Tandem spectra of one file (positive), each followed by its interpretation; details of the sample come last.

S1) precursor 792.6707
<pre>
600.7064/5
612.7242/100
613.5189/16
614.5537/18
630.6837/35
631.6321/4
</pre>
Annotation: The ion is C48H90NO7+. This scan alone may not settle the call. Much of the strong signal is not assigned to this ion. It comes off at 23.4 min.

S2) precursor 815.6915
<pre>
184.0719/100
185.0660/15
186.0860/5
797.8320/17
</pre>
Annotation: Ion formula probably C47H94N2O6P+. The selected precursor is its M+2 isotope peak. It comes off at 23.5 min.

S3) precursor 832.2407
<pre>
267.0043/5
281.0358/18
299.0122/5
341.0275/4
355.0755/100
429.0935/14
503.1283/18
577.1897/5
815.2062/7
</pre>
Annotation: Likely siloxane background ion. This scan alone may not settle the call. Estimated probability 0.93. It comes off at 23.6 min.

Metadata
Organism or sample type: Homo sapiens
Instrument: LTQ Velos ETD
Sample: method: LC-MS/MS lipidomics positive mode; clinical group: reference population, no known metabolic disease; material: blood plasma
Data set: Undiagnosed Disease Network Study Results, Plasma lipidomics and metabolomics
